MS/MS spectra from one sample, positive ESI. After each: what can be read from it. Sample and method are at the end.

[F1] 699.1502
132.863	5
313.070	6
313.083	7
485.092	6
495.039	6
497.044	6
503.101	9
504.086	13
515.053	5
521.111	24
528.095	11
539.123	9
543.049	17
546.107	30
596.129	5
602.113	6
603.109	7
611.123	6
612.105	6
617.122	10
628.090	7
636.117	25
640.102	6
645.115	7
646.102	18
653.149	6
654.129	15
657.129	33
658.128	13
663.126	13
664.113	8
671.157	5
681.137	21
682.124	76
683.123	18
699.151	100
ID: Mass differences fit NH3 to 682.124, H2O to 681.137, H2O + NH3 to 664.113, CH3NO to 654.129. Ranked ion formulas (unconfirmed): C41H23N4O8+ 0.18; C20H35N4O21S+ 0.10. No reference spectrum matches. RT = 4.1 min

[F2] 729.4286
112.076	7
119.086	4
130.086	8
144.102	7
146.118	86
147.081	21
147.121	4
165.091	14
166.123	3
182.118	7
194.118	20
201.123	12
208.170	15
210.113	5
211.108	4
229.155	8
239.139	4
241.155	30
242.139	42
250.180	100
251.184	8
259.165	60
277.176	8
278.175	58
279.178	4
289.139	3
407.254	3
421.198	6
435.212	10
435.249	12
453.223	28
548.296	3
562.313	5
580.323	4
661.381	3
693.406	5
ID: Small ions: 146.118 C7H16NO2+, 130.086 C6H12NO2+, 112.076 C6H10NO+. Ranked ion formulas (unconfirmed): C35H61N4O12+ 0.10. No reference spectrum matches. RT = 4.2 min

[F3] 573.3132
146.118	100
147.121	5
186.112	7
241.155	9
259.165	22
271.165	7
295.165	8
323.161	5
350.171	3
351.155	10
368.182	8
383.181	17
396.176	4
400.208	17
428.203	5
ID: Ranked ion formulas (unconfirmed): C26H45N4O10+ 0.13. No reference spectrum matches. RT = 4.3 min

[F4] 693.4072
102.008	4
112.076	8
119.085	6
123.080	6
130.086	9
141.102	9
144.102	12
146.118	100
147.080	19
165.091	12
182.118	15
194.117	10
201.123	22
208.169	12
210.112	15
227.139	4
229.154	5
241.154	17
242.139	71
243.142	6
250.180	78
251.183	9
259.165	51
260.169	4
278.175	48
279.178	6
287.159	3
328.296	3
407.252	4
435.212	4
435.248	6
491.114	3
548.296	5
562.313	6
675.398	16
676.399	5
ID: Mass differences fit H2O to 675.398. Small ions: 130.086 C6H12NO2+, 119.085 C9H11+. Ranked ion formulas (unconfirmed): C35H57N4O10+ 0.20; C40H57N2O8+ 0.12. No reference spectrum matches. RT = 4.7 min

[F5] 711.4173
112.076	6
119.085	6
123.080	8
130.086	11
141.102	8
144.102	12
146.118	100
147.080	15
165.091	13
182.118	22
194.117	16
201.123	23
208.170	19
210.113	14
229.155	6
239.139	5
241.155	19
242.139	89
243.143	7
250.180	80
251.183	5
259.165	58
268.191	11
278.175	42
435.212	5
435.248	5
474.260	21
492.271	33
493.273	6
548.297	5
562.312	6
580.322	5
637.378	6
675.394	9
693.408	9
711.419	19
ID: Small ions: 130.086 C6H12NO2+, 123.080 C8H11O+, 119.085 C9H11+. Ranked ion formulas (unconfirmed): C35H59N4O11+ 0.09. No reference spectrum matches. RT = 4.7 min

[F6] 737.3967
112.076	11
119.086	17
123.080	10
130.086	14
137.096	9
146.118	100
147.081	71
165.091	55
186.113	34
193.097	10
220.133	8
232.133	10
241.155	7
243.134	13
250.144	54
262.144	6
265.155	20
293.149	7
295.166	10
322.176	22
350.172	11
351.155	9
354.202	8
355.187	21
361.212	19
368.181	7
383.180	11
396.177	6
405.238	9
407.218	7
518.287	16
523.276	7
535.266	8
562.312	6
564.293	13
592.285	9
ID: Small ions: 146.118 C7H16NO2+, 130.086 C6H12NO2+, 119.086 C9H11+. No confident formula. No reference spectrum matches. RT = 5.3 min

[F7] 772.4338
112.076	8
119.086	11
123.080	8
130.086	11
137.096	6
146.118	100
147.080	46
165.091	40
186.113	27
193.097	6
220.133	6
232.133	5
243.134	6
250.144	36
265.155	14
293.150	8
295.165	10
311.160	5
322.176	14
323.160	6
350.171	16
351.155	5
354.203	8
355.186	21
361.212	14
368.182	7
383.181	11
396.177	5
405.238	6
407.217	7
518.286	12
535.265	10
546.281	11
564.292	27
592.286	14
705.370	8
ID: Small ions: 146.118 C7H16NO2+, 119.086 C9H11+, 112.076 C6H10NO+. No confident formula. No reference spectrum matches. RT = 5.3 min

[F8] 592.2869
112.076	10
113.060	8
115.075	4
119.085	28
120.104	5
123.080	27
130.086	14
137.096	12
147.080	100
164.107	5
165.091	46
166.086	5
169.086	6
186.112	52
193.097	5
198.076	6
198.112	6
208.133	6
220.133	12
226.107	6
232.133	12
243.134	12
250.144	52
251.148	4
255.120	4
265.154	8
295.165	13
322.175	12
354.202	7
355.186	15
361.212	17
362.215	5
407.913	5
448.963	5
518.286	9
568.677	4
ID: Small ions: 119.085 C9H11+, 113.060 C6H9O2+. Ranked ion formulas (unconfirmed): C29H42N3O10+ 0.08. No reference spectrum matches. RT = 5.3 min

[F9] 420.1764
100.076	100	C5H10NO+
123.080	3
142.086	41	C7H12NO2+
219.076	40	C11H11N2O3+
220.060	39	C11H10NO4+
261.087	4
283.107	3
346.140	35	C17H20N3O5+ (C3H6O2 lost)
347.144	4
378.166	33	C18H24N3O6+ (C2H2O lost)
379.170	4
420.176	8	precursor
ID: [M+H]+ of C20H25N3O7; best candidate, uncertain: COC(=O)C(CCCCN(O)C(C)=O)NC(=O)c1nc(-c2ccccc2O)oc1C. Class: Carboxylic acids and derivatives. RT = 5.3 min.
Ranked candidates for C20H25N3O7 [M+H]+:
- COC(=O)C(CCCCN(O)C(C)=O)NC(=O)c1nc(-c2ccccc2O)oc1C, p=0.59
- none of these, p=0.41

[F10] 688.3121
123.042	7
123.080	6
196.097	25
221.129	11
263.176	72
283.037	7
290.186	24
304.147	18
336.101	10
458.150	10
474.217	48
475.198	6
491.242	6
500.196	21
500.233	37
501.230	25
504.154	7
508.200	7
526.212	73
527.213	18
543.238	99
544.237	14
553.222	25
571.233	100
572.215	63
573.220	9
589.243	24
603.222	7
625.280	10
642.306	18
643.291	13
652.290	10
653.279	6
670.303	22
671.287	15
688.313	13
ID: Mass differences fit NH3 to 671.287, H2O to 670.303, CH3NO to 643.291, CH2O2 to 642.306. Ranked ion formulas (unconfirmed): C31H50N3O12S+ 0.17. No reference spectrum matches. RT = 6.7 min

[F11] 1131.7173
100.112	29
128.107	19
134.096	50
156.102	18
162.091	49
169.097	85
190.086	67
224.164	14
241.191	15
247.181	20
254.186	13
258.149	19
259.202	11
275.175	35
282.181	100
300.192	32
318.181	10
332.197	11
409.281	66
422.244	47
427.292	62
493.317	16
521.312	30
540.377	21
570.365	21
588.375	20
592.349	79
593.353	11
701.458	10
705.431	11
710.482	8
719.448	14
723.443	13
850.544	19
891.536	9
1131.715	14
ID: Small ions: 156.102 C8H14NO2+, 134.096 C9H12N+, 100.112 C6H14N+. No confident formula. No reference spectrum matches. RT = 6.9 min

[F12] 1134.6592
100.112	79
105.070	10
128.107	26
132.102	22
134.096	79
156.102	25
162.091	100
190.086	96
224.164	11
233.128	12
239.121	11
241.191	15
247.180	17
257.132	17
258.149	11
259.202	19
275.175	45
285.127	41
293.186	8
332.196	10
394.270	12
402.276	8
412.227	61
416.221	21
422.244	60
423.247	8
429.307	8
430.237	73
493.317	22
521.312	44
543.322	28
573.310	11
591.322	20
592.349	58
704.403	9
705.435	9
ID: Small ions: 134.096 C9H12N+, 105.070 C8H9+, 100.112 C6H14N+. No confident formula. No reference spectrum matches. RT = 8.1 min

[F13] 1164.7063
100.112	100	C6H14N+
105.070	11	C8H9+
128.107	28	C7H14NO+
132.102	18	C6H14NO2+
134.096	80	C9H12N+
156.102	34	C8H14NO2+
162.091	98	C10H12NO+
190.086	95	C11H12NO2+
203.139	7	C9H19N2O3+
224.164	11	C13H22NO2+
233.129	9	C13H17N2O2+
241.191	27	C13H25N2O2+
247.181	17	C15H23N2O+
258.149	10	C16H20NO2+
259.201	23	C13H27N2O3+
269.165	33	C17H21N2O+
275.176	35
287.176	20
293.185	7
298.212	8	C15H28N3O3+
315.170	46
318.181	8	C17H24N3O3+
402.274	12
422.244	58
431.265	8
442.270	77
446.265	10
460.281	63
461.284	8
493.317	26
521.312	46
573.364	15
592.349	51
603.353	10
621.364	13
719.451	8
ID: Tentative composition C59H103N3NaO18+. Another ion of the same compound would help confirm this. RT = 8.2 min

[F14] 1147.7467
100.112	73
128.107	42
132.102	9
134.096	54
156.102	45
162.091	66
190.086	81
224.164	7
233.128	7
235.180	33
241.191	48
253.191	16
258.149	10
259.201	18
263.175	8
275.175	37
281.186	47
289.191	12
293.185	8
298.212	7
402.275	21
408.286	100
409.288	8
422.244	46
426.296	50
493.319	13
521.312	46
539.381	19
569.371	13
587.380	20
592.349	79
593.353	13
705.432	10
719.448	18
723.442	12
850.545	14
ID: Small ions: 156.102 C8H14NO2+, 134.096 C9H12N+, 100.112 C6H14N+. No confident formula. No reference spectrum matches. RT = 8.2 min

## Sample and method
Organism or sample type: Streptomyces sp.
Mass spectrometer: Q Exactive
Material: culture extract
Medium: ISP-2 agar
Extract: methanol
Time: 14 days
Method: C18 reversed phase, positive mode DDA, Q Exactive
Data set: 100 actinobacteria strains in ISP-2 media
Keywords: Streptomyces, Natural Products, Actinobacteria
